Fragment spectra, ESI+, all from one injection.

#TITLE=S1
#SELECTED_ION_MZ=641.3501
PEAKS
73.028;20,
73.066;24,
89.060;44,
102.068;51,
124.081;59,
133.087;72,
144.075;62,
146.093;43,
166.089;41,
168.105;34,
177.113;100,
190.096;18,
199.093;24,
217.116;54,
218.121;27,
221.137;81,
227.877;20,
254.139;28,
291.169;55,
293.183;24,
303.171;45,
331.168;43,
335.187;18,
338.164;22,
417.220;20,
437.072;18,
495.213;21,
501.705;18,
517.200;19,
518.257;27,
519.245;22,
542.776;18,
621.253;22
By mass alone: 89.060 C4H9O2+, 73.066 C4H9O+, 73.028 C3H5O2+. Commonly read as 89.060 (polyethylene glycol unit), though other structures fit. Retention time: 294 s.

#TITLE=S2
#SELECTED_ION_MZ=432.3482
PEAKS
84.080;5 C5H10N+,
112.075;54 C6H10NO+,
114.063;6,
161.133;14 C12H17+,
186.929;5,
220.852;4,
231.144;6,
241.007;5,
255.209;4 C19H27+ (loss of C8H19NO3),
273.219;6 C19H29O+ (loss of C8H17NO2),
331.212;6,
396.329;7 C27H42NO+ (loss of 2 H2O),
414.340;100 C27H44NO2+ (loss of H2O),
415.340;32
Tentatively CC1CNC2C(C)C3C(CC4C5CCC6CC(O)CCC6(C)C5CCC43C)OC2(O)C1 or a related isomer (C27H45NO3, [M+H]+). Likely class: Steroids and steroid derivatives. Retention time: 288 s.
Candidates for C27H45NO3 [M+H]+, with the chance of each: CC1CNC2C(C)C3C(CC4C5CCC6CC(O)CCC6(C)C5CCC43C)OC2(O)C1, p=35%; CC1CNC2(CC1O)OC1CC3C4CCC5CC(O)CCC5(C)C4CCC3(C)C1C2C, p=6%; Peimine, CC1CCC2N(C1)CC1C3CC4C(CC(O)C5CC(O)CCC54C)C3CCC1C2(C)O, p=3%; not listed, p=56%

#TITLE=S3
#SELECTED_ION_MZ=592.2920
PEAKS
126.092;12 C7H12NO+,
157.086;7 C8H13O3+,
166.087;7 C9H12NO2+,
167.091;9,
180.103;14,
299.173;21,
336.101;6,
344.179;16,
345.182;53 C19H30NaO2S+,
468.245;8 C24H38NO6S+ (loss of C5H9NaO2),
470.262;100,
471.272;19,
532.271;12 C27H43NNaO6S+ (loss of C2H4O2),
533.273;7,
589.317;11,
590.315;6
Ion C29H47NNaO8S+, likely [M+Na]+ of C29H47NO8S; structure open. A better scan would help confirm this. Retention time: 273 s.

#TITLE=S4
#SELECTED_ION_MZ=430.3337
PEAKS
81.071;2 C6H9+,
84.081;2 C5H10N+,
100.074;4 C5H10NO+,
110.060;2,
114.091;2,
116.072;3 C5H10NO2+,
119.085;4 C9H11+,
121.063;2 C8H9O+,
128.070;45 C6H10NO2+,
129.072;3,
140.108;5 C8H14NO+,
147.119;2 C11H15+,
149.136;2,
157.101;2 C12H13+,
161.133;9 C12H17+,
255.212;3 C19H27+ (loss of C8H17NO3),
273.226;6,
281.226;2 C21H29+ (loss of C6H15NO3),
371.193;2,
383.301;2,
430.331;100 C27H44NO3+ (precursor)
Ion C27H44NO3+, likely [M+H]+ of C27H43NO3; structure open. Retention time: 270 s.

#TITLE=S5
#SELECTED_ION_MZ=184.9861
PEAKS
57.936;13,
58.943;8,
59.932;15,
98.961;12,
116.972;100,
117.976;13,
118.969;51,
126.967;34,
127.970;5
Reads as inorganic or metal-containing ion. Retention time: 671 s.

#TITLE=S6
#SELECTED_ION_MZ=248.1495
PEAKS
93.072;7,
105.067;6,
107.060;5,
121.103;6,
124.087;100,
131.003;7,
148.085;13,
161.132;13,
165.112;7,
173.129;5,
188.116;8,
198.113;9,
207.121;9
By mass alone: 121.103 C9H13+. Tentative formulas, best first: C11H22NO5+, score 0.48. Retention time: 450 s.

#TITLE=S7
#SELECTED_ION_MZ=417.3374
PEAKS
79.046;3,
95.085;7 C7H11+,
109.100;4,
135.117;8 C10H15+,
137.060;100 C8H9O2+,
138.063;9,
159.115;3,
165.094;6,
177.091;4,
189.091;5 C12H13O2+,
229.158;4,
255.128;3,
321.209;11,
339.221;37,
357.236;14,
417.340;4 C27H45O3+ (precursor)
Ion C27H45O3+, likely [M+H]+ of C27H44O3; structure open. Retention time: 452 s.
Candidates for C27H44O3 [M+H]+, with the chance of each: CCCCCCCCC=CCCCCCCCC(=O)CCc1ccc(O)c(OC)c1 (in silico), p=19%; not listed, p=81%

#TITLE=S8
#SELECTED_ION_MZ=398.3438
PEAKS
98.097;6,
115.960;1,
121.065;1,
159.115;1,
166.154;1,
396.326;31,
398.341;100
Ion formula C27H44NO+; adduct and structure open. Retention time: 304 s.

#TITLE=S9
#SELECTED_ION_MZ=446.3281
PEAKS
83.086;8 C6H11+,
128.070;28 C6H10NO2+,
156.103;13 C8H14NO2+,
161.132;19 C12H17+,
224.935;6,
254.196;6,
255.210;13 C19H27+ (loss of C8H17NO4),
271.210;7,
273.220;12 C19H29O+ (loss of C8H15NO3),
307.055;6,
334.890;9,
346.926;6,
428.314;71 C27H42NO3+ (loss of H2O),
429.324;21,
430.330;100,
431.335;23
Ion formula C27H44NO4+; adduct and structure open. Likely class: Steroids and steroid derivatives. Retention time: 278 s.

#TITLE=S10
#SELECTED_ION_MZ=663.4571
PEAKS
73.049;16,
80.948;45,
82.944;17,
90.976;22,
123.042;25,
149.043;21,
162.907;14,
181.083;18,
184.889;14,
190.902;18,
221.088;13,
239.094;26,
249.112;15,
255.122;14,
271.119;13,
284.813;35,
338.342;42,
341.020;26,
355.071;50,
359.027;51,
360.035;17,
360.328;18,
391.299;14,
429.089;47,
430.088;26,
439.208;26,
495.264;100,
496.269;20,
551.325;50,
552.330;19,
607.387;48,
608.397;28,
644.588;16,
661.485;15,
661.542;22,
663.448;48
Tentative composition C42H64O4P+. Much of the strong signal is not assigned to this ion. Retention time: 602 s.

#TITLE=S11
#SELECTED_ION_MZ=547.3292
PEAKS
119.084;7 C9H11+,
126.090;8,
168.102;9 C9H14NO2+,
180.097;8 C5H14N3O4+,
255.145;6 C11H19N4O3+,
271.147;9,
272.152;43,
273.155;11,
297.163;21,
298.167;100,
299.170;14,
336.100;7 C18H14N3O4+,
344.164;5,
383.234;6,
420.224;29 C25H30N3O3+ (loss of C7H13NO),
421.232;16,
422.245;42,
423.249;23 C27H35O4+ (loss of C5H8N4),
424.173;5,
545.313;35,
547.331;26 C32H43N4O4+ (precursor)
Ion C32H43N4O4+, likely [M+H]+ of C32H42N4O4; structure open. A better scan would help confirm this. Retention time: 281 s.

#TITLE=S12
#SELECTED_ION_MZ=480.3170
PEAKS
126.093;6 C7H12NO+,
131.002;6,
180.101;6 C10H14NO2+,
382.347;100 C27H44N+ (loss of H2O4S),
383.354;24,
400.359;29 C27H46NO+ (loss of SO3),
401.364;10,
477.317;8,
480.312;25 C27H46NO4S+ (precursor)
Ion C27H46NO4S+, likely [M+H]+ of C27H45NO4S; structure open. Likely class: Steroids and steroid derivatives. Retention time: 284 s.

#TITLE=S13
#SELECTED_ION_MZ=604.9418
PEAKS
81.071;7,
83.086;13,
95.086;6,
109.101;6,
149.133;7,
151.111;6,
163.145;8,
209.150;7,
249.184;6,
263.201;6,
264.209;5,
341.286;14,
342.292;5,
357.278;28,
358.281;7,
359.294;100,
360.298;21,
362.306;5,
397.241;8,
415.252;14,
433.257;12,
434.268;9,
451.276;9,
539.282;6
By mass alone: 95.086 C7H11+, 83.086 C6H11+, 81.071 C6H9+. Retention time: 440 s.

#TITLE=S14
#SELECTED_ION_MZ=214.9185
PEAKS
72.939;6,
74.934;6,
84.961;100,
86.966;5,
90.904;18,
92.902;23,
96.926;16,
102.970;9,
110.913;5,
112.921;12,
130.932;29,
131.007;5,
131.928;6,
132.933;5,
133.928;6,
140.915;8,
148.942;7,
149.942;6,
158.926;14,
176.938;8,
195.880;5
Reads as inorganic or metal-containing ion. Retention time: 803 s.

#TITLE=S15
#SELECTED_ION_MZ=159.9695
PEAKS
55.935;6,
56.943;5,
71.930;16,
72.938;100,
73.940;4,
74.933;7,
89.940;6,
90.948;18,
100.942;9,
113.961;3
Reads as inorganic or metal-containing ion. Retention time: 808 s.

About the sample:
Organism: Homo sapiens
MS platform: maXis
Study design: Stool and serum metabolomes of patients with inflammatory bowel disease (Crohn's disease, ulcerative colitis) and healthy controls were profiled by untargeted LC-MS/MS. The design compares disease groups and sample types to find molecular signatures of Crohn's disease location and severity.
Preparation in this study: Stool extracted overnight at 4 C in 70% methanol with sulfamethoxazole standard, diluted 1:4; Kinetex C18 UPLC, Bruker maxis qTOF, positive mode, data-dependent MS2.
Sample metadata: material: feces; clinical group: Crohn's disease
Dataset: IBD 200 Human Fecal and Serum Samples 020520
Keywords: human, fecal, IBD
Accession: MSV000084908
